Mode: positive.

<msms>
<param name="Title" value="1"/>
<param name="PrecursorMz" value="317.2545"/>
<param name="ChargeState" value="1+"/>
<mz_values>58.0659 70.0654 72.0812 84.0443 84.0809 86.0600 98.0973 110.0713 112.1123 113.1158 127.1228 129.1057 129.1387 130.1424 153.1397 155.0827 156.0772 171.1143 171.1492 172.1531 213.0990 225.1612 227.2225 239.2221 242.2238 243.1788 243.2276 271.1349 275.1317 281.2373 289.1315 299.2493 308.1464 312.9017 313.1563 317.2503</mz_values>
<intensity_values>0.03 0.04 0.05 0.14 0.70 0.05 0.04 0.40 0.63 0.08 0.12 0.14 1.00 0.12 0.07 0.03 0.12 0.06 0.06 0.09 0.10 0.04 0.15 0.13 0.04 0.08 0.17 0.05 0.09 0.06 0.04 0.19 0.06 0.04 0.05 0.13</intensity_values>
<ion>"" "C4H8N+" "C4H10N+" "C4H6NO+" "C5H10N+" "C4H8NO+" "C6H12N+" "C5H8N3+" "C7H14N+" "" "C7H15N2+ (C8H18N2O3 lost)" "" "C7H17N2+ (C8H16N2O3 lost)" "" "C9H17N2+ (C6H16N2O3 lost)" "" "C6H10N3O2+ (C9H23NO lost)" "" "C9H19N2O+ (C6H14N2O2 lost)" "" "" "" "C12H27N4+ (C3H6O3 lost)" "" "" "" "" "" "" "" "" "" "" "" "" ""</ion>
</msms>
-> Best ion formula, uncertain: C15H33N4O3+. The spectrum may be mixed. Eluted at 0.5 min. Collision energy 32.

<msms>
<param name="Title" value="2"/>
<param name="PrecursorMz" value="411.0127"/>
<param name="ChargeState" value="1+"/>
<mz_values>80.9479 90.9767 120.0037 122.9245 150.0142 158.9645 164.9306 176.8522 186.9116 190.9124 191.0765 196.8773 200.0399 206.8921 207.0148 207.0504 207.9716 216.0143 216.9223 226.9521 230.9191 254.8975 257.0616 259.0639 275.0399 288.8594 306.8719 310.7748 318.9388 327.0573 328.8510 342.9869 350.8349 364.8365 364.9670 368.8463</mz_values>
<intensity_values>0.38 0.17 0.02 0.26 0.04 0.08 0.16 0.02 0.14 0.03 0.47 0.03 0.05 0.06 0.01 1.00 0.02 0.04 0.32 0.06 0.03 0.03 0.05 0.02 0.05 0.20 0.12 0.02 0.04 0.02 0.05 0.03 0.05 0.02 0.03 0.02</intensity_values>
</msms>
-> Likely inorganic or metal-containing ion. Eluted at 0.6 min. Collision energy 32.

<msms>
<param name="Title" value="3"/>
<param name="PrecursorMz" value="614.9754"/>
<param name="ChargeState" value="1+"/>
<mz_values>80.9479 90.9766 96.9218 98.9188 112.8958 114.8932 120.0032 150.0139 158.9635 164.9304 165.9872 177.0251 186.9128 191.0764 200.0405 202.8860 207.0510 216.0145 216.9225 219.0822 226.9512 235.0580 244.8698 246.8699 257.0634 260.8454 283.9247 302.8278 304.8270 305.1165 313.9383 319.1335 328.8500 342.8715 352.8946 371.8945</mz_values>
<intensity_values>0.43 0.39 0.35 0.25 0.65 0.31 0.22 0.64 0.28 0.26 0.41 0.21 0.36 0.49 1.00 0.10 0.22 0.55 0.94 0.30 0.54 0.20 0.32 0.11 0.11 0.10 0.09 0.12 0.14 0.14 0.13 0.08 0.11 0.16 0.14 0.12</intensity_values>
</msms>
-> Likely inorganic or metal-containing ion. Eluted at 0.6 min. Collision energy 32.

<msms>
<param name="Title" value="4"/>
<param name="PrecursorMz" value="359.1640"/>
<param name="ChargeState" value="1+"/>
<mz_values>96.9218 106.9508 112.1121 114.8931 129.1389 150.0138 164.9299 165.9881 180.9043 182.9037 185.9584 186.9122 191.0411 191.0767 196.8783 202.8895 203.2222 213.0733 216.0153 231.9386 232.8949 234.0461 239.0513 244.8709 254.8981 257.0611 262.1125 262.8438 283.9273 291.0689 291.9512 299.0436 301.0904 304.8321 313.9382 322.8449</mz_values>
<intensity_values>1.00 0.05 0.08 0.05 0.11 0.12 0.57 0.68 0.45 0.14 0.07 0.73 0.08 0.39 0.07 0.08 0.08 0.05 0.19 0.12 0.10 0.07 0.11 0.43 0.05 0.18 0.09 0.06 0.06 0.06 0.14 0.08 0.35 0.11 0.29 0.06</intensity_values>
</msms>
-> Fragments with one fitting formula: 129.1389 C7H17N2+, 112.1121 C7H14N+. The spectrum may be mixed. Eluted at 0.6 min. Collision energy 32.

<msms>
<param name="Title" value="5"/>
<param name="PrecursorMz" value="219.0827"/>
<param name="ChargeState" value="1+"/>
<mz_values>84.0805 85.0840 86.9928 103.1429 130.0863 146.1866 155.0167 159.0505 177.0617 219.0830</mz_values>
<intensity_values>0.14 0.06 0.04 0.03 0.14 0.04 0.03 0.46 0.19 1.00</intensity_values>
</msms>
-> Not annotated. Eluted at 0.6 min. Collision energy 32.

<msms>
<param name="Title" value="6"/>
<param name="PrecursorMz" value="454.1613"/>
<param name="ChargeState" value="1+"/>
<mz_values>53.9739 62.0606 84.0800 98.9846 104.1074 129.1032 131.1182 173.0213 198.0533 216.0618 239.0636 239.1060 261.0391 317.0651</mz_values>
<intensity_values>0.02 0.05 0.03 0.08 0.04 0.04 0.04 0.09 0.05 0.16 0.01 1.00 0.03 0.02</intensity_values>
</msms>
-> Fragments with one fitting formula: 62.0606 C2H8NO+. Candidate ion formulas, none certain: C18H29N3NaO7S+ 0.23. Eluted at 0.6 min. Collision energy 32.

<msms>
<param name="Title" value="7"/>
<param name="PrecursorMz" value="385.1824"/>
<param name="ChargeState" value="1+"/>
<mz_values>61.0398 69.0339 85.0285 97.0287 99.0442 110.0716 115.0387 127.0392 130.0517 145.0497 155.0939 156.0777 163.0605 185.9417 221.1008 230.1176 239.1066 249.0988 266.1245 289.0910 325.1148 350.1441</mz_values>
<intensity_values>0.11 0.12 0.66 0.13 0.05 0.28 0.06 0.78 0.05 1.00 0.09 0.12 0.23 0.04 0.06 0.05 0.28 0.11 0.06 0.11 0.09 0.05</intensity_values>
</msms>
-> Fragments with one fitting formula: 163.0605 C6H11O5+, 145.0497 C6H9O4+, 127.0392 C6H7O3+, 115.0387 C5H7O3+, 110.0716 C5H8N3+, 97.0287 C5H5O2+, 85.0285 C4H5O2+, 69.0339 C4H5O+. The spectrum may be mixed. Eluted at 0.7 min. Collision energy 32.

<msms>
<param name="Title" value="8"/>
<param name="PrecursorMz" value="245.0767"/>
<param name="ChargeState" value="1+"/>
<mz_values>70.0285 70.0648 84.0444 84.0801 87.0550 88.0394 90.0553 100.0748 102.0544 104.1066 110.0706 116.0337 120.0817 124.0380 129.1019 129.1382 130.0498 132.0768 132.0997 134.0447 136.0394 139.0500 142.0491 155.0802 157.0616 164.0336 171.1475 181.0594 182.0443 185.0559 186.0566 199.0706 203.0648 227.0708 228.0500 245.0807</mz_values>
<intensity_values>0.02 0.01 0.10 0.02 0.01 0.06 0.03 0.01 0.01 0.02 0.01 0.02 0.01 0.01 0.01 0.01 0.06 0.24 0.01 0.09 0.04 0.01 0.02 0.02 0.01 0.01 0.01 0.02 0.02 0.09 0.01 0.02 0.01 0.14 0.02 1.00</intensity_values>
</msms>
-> Mass differences fit C2H4O2 to 185.0559. Fragments with one fitting formula: 130.0498 C5H8NO3+, 102.0544 C4H8NO2+, 90.0553 C3H8NO2+, 88.0394 C3H6NO2+, 84.0444 C4H6NO+, 70.0285 C3H4NO+. The spectrum may be mixed. Eluted at 0.7 min. Collision energy 32.

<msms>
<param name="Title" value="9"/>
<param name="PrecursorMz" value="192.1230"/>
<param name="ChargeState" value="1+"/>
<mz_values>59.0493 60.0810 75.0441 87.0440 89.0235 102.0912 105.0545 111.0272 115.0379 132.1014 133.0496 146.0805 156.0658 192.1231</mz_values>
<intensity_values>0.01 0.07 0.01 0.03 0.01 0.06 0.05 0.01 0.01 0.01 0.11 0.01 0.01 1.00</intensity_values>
<ion>"C3H7O+ (C5H11NO3 lost)" "C3H10N+ (C5H8O4 lost)" "C3H7O2+ (C5H11NO2 lost)" "C4H7O2+ (C4H11NO2 lost)" "C3H5O3+ (C5H13NO lost)" "C5H12NO+ (C3H6O3 lost)" "C4H9O3+ (C4H9NO lost)" "" "" "C6H14NO2+ (C2H4O2 lost)" "C5H9O4+ (C3H9N lost)" "C6H12NO3+ (C2H6O lost)" "" "C8H18NO4+ precursor"</ion>
</msms>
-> Likely formula C8H18NO4 ([M]+, ion C8H18NO4+). Eluted at 0.7 min. Collision energy 32.
Possible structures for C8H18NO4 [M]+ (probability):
  COC(C(=O)O)C(O)C[N+](C)(C)C (in silico), p=15%
  COC(=O)C(O)C(O)C[N+](C)(C)C (in silico), p=4%
  not listed, p=81%

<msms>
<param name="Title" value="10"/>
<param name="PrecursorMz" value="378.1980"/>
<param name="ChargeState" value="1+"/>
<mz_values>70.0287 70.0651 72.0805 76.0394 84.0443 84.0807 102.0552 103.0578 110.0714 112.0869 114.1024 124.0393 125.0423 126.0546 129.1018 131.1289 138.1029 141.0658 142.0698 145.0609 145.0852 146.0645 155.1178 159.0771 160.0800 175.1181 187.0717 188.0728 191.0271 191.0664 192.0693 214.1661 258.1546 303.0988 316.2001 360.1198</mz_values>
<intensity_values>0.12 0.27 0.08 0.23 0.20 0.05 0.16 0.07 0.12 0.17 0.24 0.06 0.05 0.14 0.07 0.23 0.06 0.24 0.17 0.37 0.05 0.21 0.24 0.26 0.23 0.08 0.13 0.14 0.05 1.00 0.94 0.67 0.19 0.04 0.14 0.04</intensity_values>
<ion>"C3H4NO+" "C4H8N+" "C4H10N+" "C2H6NO2+" "C4H6NO+" "C5H10N+" "C4H8NO2+" "" "C5H8N3+" "C5H10N3+" "C5H12N3+" "C6H6NO2+" "" "C6H8NO2+" "C6H13N2O+" "C5H15N4+" "C7H12N3+" "C6H9N2O2+" "" "C5H9N2O3+" "C7H13O3+" "" "C8H15N2O+" "C6H11N2O3+" "" "C6H15N4O2+" "C7H11N2O4+ (C7H17N3O3 lost)" "" "" "C6H11N2O5+ (C8H17N3O2 lost)" "C13H8N2+•" "C9H20N5O+ (C5H8O6 lost)" "" "" "" ""</ion>
</msms>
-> Best ion formula, uncertain: C14H28N5O7+. This ion alone may not settle the call. Eluted at 0.8 min. Collision energy 32.

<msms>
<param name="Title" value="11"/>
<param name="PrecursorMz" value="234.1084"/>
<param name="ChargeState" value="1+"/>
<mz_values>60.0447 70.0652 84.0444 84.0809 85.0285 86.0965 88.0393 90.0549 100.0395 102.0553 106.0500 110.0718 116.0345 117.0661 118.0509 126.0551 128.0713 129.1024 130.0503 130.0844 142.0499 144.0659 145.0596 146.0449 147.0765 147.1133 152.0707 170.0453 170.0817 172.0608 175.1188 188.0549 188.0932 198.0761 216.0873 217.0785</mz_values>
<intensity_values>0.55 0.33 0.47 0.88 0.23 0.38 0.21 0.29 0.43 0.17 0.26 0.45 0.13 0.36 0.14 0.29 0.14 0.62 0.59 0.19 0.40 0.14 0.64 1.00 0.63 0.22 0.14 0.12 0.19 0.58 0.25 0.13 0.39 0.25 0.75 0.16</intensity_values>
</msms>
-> Fragments with one fitting formula: 172.0608 C7H10NO4+, 152.0707 C8H10NO2+, 147.1133 C6H15N2O2+, 147.0765 C5H11N2O3+, 146.0449 C5H8NO4+, 144.0659 C6H10NO3+, 142.0499 C6H8NO3+, 130.0503 C5H8NO3+, 129.1024 C6H13N2O+, 126.0551 C6H8NO2+, 117.0661 C4H9N2O2+, 116.0345 C4H6NO3+, 106.0500 C3H8NO3+, 102.0553 C4H8NO2+, 100.0395 C4H6NO2+, 90.0549 C3H8NO2+, 88.0393 C3H6NO2+, 86.0965 C5H12N+, 85.0285 C4H5O2+, 84.0809 C5H10N+, 84.0444 C4H6NO+, 70.0652 C4H8N+, 60.0447 C2H6NO+. The spectrum may be mixed. Eluted at 0.8 min. Collision energy 32.

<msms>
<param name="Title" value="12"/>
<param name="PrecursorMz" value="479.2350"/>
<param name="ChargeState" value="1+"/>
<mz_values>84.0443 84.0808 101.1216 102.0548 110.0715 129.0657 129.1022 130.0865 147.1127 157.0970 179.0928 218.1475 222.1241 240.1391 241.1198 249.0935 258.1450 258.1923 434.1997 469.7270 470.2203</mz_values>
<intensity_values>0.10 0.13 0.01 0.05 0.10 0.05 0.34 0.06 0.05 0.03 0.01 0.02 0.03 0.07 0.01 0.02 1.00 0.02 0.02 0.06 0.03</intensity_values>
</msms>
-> Fragments with one fitting formula: 130.0865 C6H12NO2+, 129.1022 C6H13N2O+, 110.0715 C5H8N3+, 84.0808 C5H10N+, 84.0443 C4H6NO+. Candidate ion formulas, none certain: C19H35N4O10+ 0.24. Eluted at 0.8 min. Collision energy 32.

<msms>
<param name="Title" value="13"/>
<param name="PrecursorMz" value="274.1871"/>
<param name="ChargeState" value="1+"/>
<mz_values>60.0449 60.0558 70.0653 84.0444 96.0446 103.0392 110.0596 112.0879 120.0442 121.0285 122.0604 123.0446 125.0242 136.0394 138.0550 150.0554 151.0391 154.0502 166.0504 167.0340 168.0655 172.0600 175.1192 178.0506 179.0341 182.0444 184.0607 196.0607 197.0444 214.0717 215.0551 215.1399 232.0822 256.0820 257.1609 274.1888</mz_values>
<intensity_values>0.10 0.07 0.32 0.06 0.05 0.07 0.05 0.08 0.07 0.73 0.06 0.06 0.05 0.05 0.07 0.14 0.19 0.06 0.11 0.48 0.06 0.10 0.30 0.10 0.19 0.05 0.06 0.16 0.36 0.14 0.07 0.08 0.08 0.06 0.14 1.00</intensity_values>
<ion>"C2H6NO+" "" "C4H8N+" "C4H6NO+ (C7H18N4O2 lost)" "C5H6NO+ (C6H18N4O2 lost)" "C4H7O3+ (C7H17N5 lost)" "C6H8NO+ (C5H16N4O2 lost)" "" "C7H6NO+ (C4H18N4O2 lost)" "C7H5O2+ (C4H19N5O lost)" "C7H8NO+ (C4H16N4O2 lost)" "C7H7O2+ (C4H17N5O lost)" "C6H5O3+ (C5H19N5 lost)" "C7H6NO2+ (C4H18N4O lost)" "C7H8NO2+ (C4H16N4O lost)" "C8H8NO2+ (C3H16N4O lost)" "" "" "" "" "" "C5H8N4O3+•" "C6H15N4O2+ (C5H9NO lost)" "" "" "" "" "" "" "" "" "C10H19N2O3+ (CH5N3 lost)" "" "" "C11H21N4O3+ (NH3 lost)" "C11H24N5O3+ precursor"</ion>
</msms>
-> Best ion formula, uncertain: C11H24N5O3+. The call may need more than this one scan. The spectrum may be mixed. Eluted at 0.9 min. Collision energy 32.

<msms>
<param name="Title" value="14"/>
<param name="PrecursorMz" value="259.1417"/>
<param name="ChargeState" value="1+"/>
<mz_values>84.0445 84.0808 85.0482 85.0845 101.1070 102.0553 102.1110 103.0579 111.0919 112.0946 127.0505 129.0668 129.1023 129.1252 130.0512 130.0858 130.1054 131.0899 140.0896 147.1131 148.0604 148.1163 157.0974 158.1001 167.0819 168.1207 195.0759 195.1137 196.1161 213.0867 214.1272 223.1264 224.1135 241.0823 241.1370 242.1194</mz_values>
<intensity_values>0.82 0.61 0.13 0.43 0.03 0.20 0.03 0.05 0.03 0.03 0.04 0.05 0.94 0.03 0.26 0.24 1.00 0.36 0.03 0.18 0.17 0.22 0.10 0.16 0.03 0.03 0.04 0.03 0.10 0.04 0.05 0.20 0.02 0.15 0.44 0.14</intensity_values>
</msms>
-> Fragments with one fitting formula: 157.0974 C7H13N2O2+, 147.1131 C6H15N2O2+, 129.1023 C6H13N2O+, 102.0553 C4H8NO2+, 84.0808 C5H10N+, 84.0445 C4H6NO+. The spectrum may be mixed. Eluted at 0.9 min. Collision energy 32.

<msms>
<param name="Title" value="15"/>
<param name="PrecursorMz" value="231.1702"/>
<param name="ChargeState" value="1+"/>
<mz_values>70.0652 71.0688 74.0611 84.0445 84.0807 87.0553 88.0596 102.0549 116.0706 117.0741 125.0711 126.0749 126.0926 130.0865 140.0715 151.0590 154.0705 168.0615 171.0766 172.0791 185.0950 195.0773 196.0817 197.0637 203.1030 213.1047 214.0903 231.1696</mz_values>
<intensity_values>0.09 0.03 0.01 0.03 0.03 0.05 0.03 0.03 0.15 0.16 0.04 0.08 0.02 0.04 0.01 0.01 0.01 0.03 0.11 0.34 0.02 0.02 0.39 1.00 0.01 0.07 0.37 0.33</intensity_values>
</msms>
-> Fragments with one fitting formula: 116.0706 C5H10NO2+, 87.0553 C3H7N2O+, 70.0652 C4H8N+. The spectrum may be mixed. Eluted at 0.9 min. Collision energy 32.

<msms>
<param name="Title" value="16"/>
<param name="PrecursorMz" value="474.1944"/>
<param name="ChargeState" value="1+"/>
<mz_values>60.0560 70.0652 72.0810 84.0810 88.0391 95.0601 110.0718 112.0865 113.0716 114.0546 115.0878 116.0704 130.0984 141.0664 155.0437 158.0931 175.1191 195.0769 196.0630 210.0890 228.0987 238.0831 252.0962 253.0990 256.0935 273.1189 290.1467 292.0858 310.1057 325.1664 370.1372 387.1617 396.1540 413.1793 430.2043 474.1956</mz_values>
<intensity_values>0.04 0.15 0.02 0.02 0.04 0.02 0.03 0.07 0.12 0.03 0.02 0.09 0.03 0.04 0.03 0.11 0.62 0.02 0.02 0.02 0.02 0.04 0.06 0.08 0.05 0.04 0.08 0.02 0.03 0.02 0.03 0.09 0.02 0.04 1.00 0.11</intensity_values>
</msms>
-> Mass differences fit CO2 to 430.2043. Fragments with one fitting formula: 116.0704 C5H10NO2+, 113.0716 C5H9N2O+, 112.0865 C5H10N3+, 70.0652 C4H8N+. Eluted at 0.9 min. Collision energy 32.

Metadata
Organism or sample type: Homo sapiens
MS platform: Thermo Q Exactive HF-X Orbitrap
This injection: clinical group: normal semen quality; birth outcome: Live birth; material: seminal plasma; seminal quality: NSQ
Data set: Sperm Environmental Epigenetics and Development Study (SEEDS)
